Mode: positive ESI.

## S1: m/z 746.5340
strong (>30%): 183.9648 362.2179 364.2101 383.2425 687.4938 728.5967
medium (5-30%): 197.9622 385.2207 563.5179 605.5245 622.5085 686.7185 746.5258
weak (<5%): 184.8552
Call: A weak lead: PS 34:0, C40H78NO10P, [M+H-H2O]+. tR 3090 s.

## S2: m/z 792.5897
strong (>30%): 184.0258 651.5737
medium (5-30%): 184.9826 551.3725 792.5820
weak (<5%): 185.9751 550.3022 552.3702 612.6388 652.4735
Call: Ion formula probably C46H83NO7P+. A better scan would help confirm this. Estimated probability 0.79. tR 3201 s.
Peaks: m/z 651.5737 C44H75O3+ (loss of C2H8NO4P)

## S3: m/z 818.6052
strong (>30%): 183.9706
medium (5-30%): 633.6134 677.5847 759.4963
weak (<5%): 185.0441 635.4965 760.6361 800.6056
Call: Ion formula probably C48H85NO7P+. Much of the strong signal is not assigned to this ion. tR 3245 s.

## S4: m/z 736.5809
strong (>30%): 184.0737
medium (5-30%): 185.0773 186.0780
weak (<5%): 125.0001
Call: A weak lead: PC O-32:0;O, C40H82NO8P, [M+H]+. Estimated probability 0.83. tR 3250 s.
Peaks: m/z 184.0737 C5H15NO4P+

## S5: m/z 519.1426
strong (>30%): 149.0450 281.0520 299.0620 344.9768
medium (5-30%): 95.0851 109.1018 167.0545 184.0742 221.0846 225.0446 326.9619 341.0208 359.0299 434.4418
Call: Small ions: 109.1018 C8H13+, 95.0851 C7H11+. tR 3255 s.

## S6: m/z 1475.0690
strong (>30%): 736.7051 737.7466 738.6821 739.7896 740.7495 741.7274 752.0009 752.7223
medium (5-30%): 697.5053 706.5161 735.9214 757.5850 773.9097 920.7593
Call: Ion formula probably C81H154NO17P2+. Much of the strong signal is not assigned to this ion. tR 3277 s.

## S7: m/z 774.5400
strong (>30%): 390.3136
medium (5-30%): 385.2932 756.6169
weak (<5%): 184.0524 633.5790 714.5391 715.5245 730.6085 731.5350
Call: Composition C45H77NO7P+; not identified further. A better scan would help confirm this. Estimated probability 0.98. tR 3279 s.
Peaks: m/z 390.3136 C21H45NO3P+

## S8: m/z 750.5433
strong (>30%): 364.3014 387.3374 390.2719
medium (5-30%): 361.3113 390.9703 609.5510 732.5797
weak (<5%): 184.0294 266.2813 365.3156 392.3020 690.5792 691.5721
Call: Ion formula probably C43H77NO7P+. tR 3330 s.

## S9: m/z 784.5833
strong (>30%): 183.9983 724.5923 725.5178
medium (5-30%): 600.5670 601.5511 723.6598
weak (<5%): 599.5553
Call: Ion formula probably C42H84NNaO8P+. Another ion of the same compound would help confirm this. tR 3340 s.

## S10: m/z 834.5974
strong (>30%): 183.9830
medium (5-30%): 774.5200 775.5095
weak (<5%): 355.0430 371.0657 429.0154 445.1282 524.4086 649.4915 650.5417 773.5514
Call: Ion formula probably C48H85NO8P+. A better scan would help confirm this. Much of the strong signal is not assigned to this ion. tR 3351 s.

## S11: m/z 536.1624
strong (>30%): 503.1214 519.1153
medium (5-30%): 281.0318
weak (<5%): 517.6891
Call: Likely siloxane background ion. A better scan would help confirm this. Estimated probability 0.93. tR 3356 s.

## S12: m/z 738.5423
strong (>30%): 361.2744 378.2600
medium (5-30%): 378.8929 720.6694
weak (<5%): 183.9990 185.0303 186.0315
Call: Ion formula probably C42H77NO7P+. A better scan would help confirm this. tR 3383 s.

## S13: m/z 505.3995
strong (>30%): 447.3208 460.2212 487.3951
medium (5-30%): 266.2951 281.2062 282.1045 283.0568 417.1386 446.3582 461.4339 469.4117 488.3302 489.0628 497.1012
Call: Ion formula probably C30H53N2O4+. tR 3393 s.

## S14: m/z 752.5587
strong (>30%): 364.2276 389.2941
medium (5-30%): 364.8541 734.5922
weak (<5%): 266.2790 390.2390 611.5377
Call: Likely the lipid PE O-38:5 (C43H78NO7P, [M+H]+). Estimated probability 0.72. tR 3398 s.
Peaks: m/z 364.2276 C24H30NO2+; m/z 389.2941 C24H39NO3+•

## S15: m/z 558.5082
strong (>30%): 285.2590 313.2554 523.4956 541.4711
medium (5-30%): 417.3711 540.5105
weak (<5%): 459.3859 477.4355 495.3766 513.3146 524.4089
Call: Ion formula probably C33H68NO5+. tR 3421 s.

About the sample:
Source: Mus musculus
MS platform: LTQ Orbitrap Velos Pro
Sample metadata: time: 2 days; method: lipidomics LC-MS/MS positive mode, LTQ Orbitrap Velos Pro; material: lung
Title: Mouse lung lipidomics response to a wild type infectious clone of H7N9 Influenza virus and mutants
